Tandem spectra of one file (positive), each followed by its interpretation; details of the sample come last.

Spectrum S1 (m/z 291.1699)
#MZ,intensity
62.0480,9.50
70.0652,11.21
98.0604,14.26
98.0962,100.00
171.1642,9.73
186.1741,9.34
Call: Tentatively ethyl piperidinoacetylaminobenzoate, CCOC(=O)c1ccc(NC(=O)CN2CCCCC2)cc1 or a related isomer (C16H22N2O3, [M+H]+). Class: Benzene and substituted derivatives. Estimated probability 0.52. Eluted at 1104 s. CE 50.
Annotated peaks: m/z 98.0962 C6H12N+; m/z 98.0604 C5H8NO+; m/z 70.0652 C4H8N+
Chance of each structure for C16H22N2O3 [M+H]+: ethyl piperidinoacetylaminobenzoate, CCOC(=O)c1ccc(NC(=O)CN2CCCCC2)cc1, p=0.41; CN1CCCCC1C(=O)NC(Cc1ccccc1)C(=O)O, p=0.05; not listed, p=0.54

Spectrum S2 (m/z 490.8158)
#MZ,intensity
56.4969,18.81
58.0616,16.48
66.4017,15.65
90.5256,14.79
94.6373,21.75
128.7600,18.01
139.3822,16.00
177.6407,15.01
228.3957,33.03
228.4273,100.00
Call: Reads as inorganic or metal-containing ion. This scan alone may not settle the call. Estimated probability 0.78. Eluted at 1104 s. CE 50.

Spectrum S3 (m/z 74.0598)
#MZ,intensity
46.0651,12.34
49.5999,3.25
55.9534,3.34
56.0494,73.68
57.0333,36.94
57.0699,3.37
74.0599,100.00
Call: C3H8NO+; most likely C3H7NO as [M+H]+. No structure assigned. Estimated probability 0.89. Eluted at 1105 s. CE 50.
Annotated peaks: m/z 74.0599 C3H8NO+ (precursor); m/z 57.0333 C3H5O+ (loss of NH3); m/z 56.0494 C3H6N+ (loss of H2O); m/z 46.0651 C2H8N+ (loss of CO)
Chance of each structure for C3H7NO [M+H]+: Aminoacetone, CC(=O)CN, p=0.39; Propanamide, CCC(N)=O, p=0.09; 2-aminoprop-2-en-1-ol, C=C(N)CO, p=0.03; not listed, p=0.49

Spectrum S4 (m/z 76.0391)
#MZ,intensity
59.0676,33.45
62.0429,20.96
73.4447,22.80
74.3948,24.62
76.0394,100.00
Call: Ion formula probably C2H6NO2+. This scan alone may not settle the call. Eluted at 1105 s. CE 50.

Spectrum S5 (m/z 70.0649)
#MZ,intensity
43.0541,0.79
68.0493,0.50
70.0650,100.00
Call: Composition C4H8N+; not identified further. Estimated probability 0.99. Eluted at 1106 s. CE 50.
Annotated peaks: m/z 70.0650 C4H8N+ (precursor); m/z 43.0541 C3H7+ (loss of HCN)

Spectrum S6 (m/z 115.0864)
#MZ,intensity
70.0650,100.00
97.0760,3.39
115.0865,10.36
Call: Composition C5H11N2O+; not identified further. Class: Carboxylic acids and derivatives. Estimated probability 1.00. Eluted at 1106 s. CE 50.
Annotated peaks: m/z 115.0865 C5H11N2O+ (precursor); m/z 70.0650 C4H8N+ (loss of CH3NO)
Chance of each structure: 3-aminopiperidin-2-one, NC1CCCNC1=O as [M+H]+, p=0.27; Ornithine, NCCCC(N)C(=O)O as [M+H-H2O]+, p=0.27; prolinamide, NC(=O)C1CCCN1 as [M+H]+, p=0.07; not listed, p=0.39

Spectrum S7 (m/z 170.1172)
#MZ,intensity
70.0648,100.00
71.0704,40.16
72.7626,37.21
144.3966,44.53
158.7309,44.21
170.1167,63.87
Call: Composition C9H16NO2+; not identified further. This scan alone may not settle the call. Much of the strong signal is not assigned to this ion. Eluted at 1106 s. CE 50.

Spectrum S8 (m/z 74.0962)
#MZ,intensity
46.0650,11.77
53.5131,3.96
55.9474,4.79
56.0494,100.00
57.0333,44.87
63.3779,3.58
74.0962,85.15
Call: Ion formula probably C4H12N+. The spectrum may be mixed. Eluted at 1107 s. CE 50.

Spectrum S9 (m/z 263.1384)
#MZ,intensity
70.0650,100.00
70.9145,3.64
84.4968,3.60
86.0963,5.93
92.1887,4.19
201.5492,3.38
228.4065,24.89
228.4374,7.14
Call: Tentatively Prolylyphenylalanine, O=C(O)C(Cc1ccccc1)NC(=O)C1CCCN1 or a related isomer (C14H18N2O3, [M+H]+). Class: Carboxylic acids and derivatives. This scan alone may not settle the call. Estimated probability 0.63. Eluted at 1107 s. CE 50.
Annotated peaks: m/z 86.0963 C5H12N+; m/z 70.0650 C4H8N+
Chance of each structure for C14H18N2O3 [M+H]+: Prolylyphenylalanine, O=C(O)C(Cc1ccccc1)NC(=O)C1CCCN1, p=0.63; not listed, p=0.37

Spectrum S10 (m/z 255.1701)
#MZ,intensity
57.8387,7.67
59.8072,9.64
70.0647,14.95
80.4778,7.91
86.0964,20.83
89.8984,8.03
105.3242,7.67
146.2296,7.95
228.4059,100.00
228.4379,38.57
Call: Ion formula probably C13H23N2O3+. Much of the strong signal is not assigned to this ion. Eluted at 1107 s. CE 50.

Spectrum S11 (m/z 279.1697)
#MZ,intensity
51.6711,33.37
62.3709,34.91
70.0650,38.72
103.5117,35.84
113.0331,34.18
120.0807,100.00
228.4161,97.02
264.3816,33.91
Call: Ion formula probably C15H23N2O3+. Much of the strong signal is not assigned to this ion. Eluted at 1108 s. CE 50.

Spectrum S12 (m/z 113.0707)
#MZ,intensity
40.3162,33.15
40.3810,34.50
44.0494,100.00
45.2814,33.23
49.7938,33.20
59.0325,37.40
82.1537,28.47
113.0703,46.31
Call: Composition C5H9N2O+; not identified further. This scan alone may not settle the call. Much of the strong signal is not assigned to this ion. Eluted at 1108 s. CE 50.

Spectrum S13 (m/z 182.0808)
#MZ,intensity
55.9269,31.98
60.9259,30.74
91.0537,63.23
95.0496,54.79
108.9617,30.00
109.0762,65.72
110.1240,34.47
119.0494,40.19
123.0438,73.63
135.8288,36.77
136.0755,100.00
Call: Likely Tyrosine, NC(Cc1ccc(O)cc1)C(=O)O (C9H11NO3, [M+H]+). Class: Carboxylic acids and derivatives. Estimated probability 0.89. Eluted at 1109 s. CE 50.
Annotated peaks: m/z 136.0755 C8H10NO+ tyrosine immonium; m/z 123.0438 C7H7O2+ (loss of C2H5NO); m/z 119.0494 C8H7O+ (loss of CH5NO2); m/z 95.0496 C6H7O+ from *c1ccc(O)cc1; m/z 91.0537 C7H7+ benzyl/tropylium
Chance of each structure for C9H11NO3 [M+H]+: Tyrosine, NC(Cc1ccc(O)cc1)C(=O)O, p=0.89; not listed, p=0.11

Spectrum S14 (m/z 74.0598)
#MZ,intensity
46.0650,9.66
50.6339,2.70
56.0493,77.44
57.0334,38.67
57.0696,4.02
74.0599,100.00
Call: C3H8NO+; most likely C3H7NO as [M+H]+. No structure assigned. Estimated probability 0.89. Eluted at 1110 s. CE 50.
Annotated peaks: m/z 74.0599 C3H8NO+ (precursor); m/z 57.0334 C3H5O+ (loss of NH3); m/z 56.0493 C3H6N+ (loss of H2O); m/z 46.0650 C2H8N+ (loss of CO)
Chance of each structure for C3H7NO [M+H]+: Aminoacetone, CC(=O)CN, p=0.39; Propanamide, CCC(N)=O, p=0.09; 2-aminoprop-2-en-1-ol, C=C(N)CO, p=0.03; not listed, p=0.49

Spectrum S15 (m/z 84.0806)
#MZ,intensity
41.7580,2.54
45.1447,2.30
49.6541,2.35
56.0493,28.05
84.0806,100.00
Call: Composition C5H10N+; not identified further. This scan alone may not settle the call. Estimated probability 0.98. Eluted at 1110 s. CE 50.
Annotated peaks: m/z 84.0806 C5H10N+ (precursor); m/z 56.0493 C3H6N+ (loss of C2H4)

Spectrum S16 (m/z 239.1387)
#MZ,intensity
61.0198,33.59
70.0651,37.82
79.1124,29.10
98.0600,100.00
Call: C12H19N2O3+; most likely C12H18N2O3 as [M+H]+. No structure assigned. Estimated probability 0.72. Eluted at 1110 s. CE 50.
Annotated peaks: m/z 98.0600 C5H8NO+; m/z 70.0651 C4H8N+

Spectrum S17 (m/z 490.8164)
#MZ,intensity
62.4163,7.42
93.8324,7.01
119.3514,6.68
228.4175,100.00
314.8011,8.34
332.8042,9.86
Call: Reads as inorganic or metal-containing ion. This scan alone may not settle the call. Estimated probability 0.78. Eluted at 1110 s. CE 50.

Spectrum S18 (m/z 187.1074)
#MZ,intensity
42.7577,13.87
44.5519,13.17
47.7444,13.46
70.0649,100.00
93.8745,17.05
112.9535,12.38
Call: C8H15N2O3+; most likely C8H14N2O3 as [M+H]+. No structure assigned. Class: Carboxylic acids and derivatives. Estimated probability 0.83. Eluted at 1110 s. CE 50.
Annotated peaks: m/z 70.0649 C4H8N+
Chance of each structure for C8H14N2O3 [M+H]+: Alanyl-proline, CC(N)C(=O)N1CCCC1C(=O)O, p=0.33; Methyl prolylglycinate, COC(=O)CNC(=O)C1CCCN1, p=0.05; not listed, p=0.62

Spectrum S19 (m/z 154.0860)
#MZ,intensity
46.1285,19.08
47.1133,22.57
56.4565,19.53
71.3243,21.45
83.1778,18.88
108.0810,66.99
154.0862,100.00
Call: Composition C8H12NO2+; not identified further. This scan alone may not settle the call. Eluted at 1110 s. CE 50.

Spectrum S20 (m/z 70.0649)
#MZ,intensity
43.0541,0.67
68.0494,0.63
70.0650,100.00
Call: Composition C4H8N+; not identified further. Estimated probability 0.99. Eluted at 1110 s. CE 50.
Annotated peaks: m/z 70.0650 C4H8N+ (precursor); m/z 43.0541 C3H7+ (loss of HCN)

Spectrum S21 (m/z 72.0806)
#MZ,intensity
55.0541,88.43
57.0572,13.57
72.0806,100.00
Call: Composition C4H10N+; not identified further. Possibly formed in the source. Estimated probability 1.00. Eluted at 1111 s. CE 50.
Annotated peaks: m/z 72.0806 C4H10N+ (precursor); m/z 55.0541 C4H7+ (loss of NH3)

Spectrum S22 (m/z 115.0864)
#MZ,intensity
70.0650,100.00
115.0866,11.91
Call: C5H11N2O+; most likely C5H10N2O as [M+H]+. No structure assigned. Class: Carboxylic acids and derivatives. This scan alone may not settle the call. Estimated probability 0.78. Eluted at 1111 s. CE 50.
Annotated peaks: m/z 115.0866 C5H11N2O+ (precursor); m/z 70.0650 C4H8N+ (loss of CH3NO)
Chance of each structure for C5H10N2O [M+H]+: prolinamide, NC(=O)C1CCCN1, p=0.29; 3-aminopiperidin-2-one, NC1CCCNC1=O, p=0.03; not listed, p=0.68

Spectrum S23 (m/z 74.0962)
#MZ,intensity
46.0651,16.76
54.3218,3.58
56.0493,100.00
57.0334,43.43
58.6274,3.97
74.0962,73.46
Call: C4H12N+; most likely C4H11N as [M+H]+. No structure assigned. The spectrum may be mixed. Eluted at 1112 s. CE 50.

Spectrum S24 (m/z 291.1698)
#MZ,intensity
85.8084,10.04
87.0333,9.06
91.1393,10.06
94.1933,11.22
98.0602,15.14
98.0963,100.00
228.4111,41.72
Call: C16H23N2O3+; most likely C16H22N2O3 as [M+H]+. No structure assigned. Estimated probability 0.84. Eluted at 1112 s. CE 50.
Annotated peaks: m/z 98.0963 C6H12N+; m/z 98.0602 C5H8NO+
Chance of each structure for C16H22N2O3 [M+H]+: ethyl piperidinoacetylaminobenzoate, CCOC(=O)c1ccc(NC(=O)CN2CCCCC2)cc1, p=0.48; not listed, p=0.52

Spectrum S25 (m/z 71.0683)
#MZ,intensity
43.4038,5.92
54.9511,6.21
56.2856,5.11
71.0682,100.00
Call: Composition C4H8N+; not identified further. What was isolated is the M+1 isotope of that ion. Eluted at 1113 s. CE 50.

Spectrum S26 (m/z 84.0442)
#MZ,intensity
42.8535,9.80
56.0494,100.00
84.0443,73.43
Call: C4H6NO+; most likely C4H5NO as [M+H]+. No structure assigned. This scan alone may not settle the call. Estimated probability 0.75. The spectrum may be mixed. Eluted at 1114 s. CE 50.
Annotated peaks: m/z 84.0443 C4H6NO+ (precursor); m/z 56.0494 C3H6N+ (loss of CO)

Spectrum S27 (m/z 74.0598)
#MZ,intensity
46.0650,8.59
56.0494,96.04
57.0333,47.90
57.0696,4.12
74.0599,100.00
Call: C3H8NO+; most likely C3H7NO as [M+H]+. No structure assigned. Estimated probability 0.89. Eluted at 1114 s. CE 50.
Annotated peaks: m/z 74.0599 C3H8NO+ (precursor); m/z 57.0333 C3H5O+ (loss of NH3); m/z 56.0494 C3H6N+ (loss of H2O); m/z 46.0650 C2H8N+ (loss of CO)
Chance of each structure for C3H7NO [M+H]+: Aminoacetone, CC(=O)CN, p=0.39; Propanamide, CCC(N)=O, p=0.09; 2-aminoprop-2-en-1-ol, C=C(N)CO, p=0.03; not listed, p=0.49

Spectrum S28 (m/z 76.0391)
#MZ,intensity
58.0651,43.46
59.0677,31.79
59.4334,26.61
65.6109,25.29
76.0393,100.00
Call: Ion formula probably C2H6NO2+. Eluted at 1114 s. CE 50.

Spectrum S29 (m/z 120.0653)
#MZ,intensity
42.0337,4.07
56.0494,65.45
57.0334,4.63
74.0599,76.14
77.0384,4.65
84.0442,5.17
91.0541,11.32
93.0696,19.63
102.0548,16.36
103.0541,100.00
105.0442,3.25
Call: Composition C4H10NO3+; not identified further. Class: Carboxylic acids and derivatives. Estimated probability 1.00. Eluted at 1115 s. CE 50.
Annotated peaks: m/z 102.0548 C4H8NO2+ (loss of H2O); m/z 84.0442 C4H6NO+ (loss of 2 H2O); m/z 74.0599 C3H8NO+ (loss of CH2O2); m/z 57.0334 C3H5O+ (loss of CH5NO2); m/z 56.0494 C3H6N+ (loss of CH2O2 + H2O); m/z 42.0337 C2H4N+ (loss of C2H6O3)

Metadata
Sample origin: Escherichia coli
Mass spectrometer: Thermo Orbitrap Exploris 240
Sample metadata: material: culture supernatant; dose: 4x MIC; strain: clinical isolate; time: 2 h
Dataset: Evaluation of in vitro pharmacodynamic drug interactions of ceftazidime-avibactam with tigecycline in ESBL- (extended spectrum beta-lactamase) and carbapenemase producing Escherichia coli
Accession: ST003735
